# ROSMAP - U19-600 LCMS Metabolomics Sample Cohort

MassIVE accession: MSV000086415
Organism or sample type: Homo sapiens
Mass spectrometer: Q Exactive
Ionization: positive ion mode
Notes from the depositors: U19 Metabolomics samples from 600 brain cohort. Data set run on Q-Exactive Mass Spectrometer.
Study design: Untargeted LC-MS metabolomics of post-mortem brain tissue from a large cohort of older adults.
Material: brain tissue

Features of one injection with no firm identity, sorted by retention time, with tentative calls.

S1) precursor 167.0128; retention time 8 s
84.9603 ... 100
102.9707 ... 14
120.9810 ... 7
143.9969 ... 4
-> Likely inorganic or metal-containing ion. Estimated probability 0.80.

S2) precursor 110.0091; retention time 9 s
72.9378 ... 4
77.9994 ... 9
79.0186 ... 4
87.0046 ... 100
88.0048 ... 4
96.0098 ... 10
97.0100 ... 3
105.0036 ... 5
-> Likely magnesium adduct ion: MgC3H4NO2+. Estimated probability 0.94.

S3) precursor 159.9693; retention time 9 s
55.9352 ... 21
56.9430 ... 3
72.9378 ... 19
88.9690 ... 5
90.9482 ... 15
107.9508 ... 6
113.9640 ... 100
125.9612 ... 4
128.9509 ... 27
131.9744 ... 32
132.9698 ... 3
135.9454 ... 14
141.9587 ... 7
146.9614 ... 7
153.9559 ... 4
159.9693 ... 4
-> Likely inorganic or metal-containing ion. Estimated probability 0.80.

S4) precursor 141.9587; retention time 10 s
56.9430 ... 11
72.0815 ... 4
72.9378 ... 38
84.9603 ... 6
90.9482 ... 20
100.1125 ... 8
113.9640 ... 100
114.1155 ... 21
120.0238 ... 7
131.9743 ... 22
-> Likely inorganic or metal-containing ion. Estimated probability 0.80.

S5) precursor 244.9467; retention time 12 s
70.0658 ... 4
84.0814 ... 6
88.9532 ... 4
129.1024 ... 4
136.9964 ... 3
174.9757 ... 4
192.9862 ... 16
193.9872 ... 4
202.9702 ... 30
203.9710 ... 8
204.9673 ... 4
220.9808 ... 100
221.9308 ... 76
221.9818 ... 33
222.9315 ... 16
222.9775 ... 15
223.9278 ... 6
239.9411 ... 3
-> Likely inorganic or metal-containing ion. Estimated probability 0.80.

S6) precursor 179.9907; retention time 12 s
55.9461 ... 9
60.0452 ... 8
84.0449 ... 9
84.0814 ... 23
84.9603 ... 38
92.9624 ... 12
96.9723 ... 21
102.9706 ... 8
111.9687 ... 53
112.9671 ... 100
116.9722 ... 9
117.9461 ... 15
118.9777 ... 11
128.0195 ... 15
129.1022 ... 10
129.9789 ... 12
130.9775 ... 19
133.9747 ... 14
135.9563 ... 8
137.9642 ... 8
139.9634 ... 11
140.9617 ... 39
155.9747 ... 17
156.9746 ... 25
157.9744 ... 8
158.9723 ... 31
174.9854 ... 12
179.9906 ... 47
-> Likely inorganic or metal-containing ion. Estimated probability 0.80.

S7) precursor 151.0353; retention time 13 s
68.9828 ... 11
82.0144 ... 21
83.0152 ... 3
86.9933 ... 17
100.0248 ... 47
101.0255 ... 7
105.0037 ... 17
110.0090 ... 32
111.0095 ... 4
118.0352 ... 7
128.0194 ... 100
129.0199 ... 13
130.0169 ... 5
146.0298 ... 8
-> Likely magnesium adduct ion: MgC5H7N2O2+. Estimated probability 0.79.

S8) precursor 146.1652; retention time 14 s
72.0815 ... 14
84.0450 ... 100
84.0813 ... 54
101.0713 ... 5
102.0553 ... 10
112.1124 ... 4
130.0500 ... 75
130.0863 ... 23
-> The ion is C7H20N3+. Some main peaks are unassigned, so the spectrum may be mixed.

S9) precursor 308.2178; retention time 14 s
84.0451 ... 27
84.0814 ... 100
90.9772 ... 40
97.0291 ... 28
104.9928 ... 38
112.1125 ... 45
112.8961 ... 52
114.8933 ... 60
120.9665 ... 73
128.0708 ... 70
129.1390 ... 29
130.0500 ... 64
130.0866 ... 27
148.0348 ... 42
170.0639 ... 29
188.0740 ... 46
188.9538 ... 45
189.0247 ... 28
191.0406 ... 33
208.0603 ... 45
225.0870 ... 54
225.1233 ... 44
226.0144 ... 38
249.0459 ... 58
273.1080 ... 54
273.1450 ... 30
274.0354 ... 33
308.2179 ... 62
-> Ion formula probably C13H30N3O5+. This spectrum alone may not be enough to confirm it. Some main peaks are unassigned, so the spectrum may be mixed.

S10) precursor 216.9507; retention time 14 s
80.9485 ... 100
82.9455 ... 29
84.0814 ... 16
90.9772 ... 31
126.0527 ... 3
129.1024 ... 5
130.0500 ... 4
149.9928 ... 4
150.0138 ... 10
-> No confident match or formula.

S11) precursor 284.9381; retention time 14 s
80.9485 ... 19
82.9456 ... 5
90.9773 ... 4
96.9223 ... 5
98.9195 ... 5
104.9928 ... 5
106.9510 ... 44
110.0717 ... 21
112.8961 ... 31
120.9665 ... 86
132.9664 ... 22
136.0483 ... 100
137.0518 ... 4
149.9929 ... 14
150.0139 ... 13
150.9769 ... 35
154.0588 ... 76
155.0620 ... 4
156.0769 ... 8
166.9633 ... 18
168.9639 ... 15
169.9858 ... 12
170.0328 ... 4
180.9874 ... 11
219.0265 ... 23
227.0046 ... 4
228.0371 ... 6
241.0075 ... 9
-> Unknown.

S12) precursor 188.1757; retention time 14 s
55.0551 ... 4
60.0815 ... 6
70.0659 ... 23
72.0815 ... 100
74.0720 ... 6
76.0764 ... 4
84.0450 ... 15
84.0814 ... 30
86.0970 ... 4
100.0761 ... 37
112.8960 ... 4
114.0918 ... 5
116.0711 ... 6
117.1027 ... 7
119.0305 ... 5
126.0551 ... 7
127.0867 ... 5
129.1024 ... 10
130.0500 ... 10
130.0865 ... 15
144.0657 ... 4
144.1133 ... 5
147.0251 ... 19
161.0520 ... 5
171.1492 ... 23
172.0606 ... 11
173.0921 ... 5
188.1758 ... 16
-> Precursor loses NH3 to 171.1492. Fragment formulas: 171.1492 C9H19N2O+, 100.0761 C5H10NO+, 84.0814 C5H10N+, 84.0450 C4H6NO+, 72.0815 C4H10N+, 70.0659 C4H8N+. Likely N1-Acetylspermidine, CC(=O)NCCCNCCCCN (C9H21N3O, [M+H]+). Class: Carboximidic acids and derivatives. Estimated probability 0.75.
Ranked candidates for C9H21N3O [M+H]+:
  N1-Acetylspermidine, CC(=O)NCCCNCCCCN (75%)
  N8-Acetylspermidine, CC(=O)NCCCCNCCCN (3%)
  none of these (22%)

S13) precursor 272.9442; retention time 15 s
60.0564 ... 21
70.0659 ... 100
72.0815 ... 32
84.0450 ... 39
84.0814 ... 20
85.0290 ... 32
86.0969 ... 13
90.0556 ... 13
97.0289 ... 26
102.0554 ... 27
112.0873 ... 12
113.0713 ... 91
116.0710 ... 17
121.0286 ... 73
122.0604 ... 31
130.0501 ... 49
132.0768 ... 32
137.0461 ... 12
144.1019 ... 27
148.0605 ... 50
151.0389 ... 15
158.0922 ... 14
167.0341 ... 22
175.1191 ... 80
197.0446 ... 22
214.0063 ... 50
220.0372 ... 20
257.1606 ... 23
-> Likely inorganic or metal-containing ion. This scan alone may not settle the call. Estimated probability 0.78.

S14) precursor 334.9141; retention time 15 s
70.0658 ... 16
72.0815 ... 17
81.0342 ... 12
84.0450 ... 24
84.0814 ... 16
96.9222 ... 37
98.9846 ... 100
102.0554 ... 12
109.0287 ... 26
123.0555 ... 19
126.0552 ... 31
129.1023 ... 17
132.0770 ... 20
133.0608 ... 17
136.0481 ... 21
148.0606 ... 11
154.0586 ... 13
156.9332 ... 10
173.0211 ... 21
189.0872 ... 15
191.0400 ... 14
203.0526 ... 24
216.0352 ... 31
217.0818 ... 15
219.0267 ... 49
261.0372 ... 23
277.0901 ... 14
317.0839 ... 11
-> Fragments with one fitting formula: 129.1023 C6H13N2O+, 126.0552 C6H8NO2+, 123.0555 C6H7N2O+, 109.0287 C6H5O2+, 84.0450 C4H6NO+.

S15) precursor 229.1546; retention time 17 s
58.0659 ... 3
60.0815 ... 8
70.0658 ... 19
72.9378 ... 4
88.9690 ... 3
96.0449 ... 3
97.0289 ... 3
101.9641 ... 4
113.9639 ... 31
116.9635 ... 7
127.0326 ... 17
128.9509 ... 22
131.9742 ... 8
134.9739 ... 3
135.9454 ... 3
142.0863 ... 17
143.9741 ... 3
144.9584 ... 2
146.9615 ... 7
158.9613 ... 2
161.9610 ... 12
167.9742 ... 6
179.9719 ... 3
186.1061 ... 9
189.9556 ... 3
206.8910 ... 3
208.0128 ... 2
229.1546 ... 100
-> Ion formula probably C11H21N2O3+. This scan alone may not settle the call.
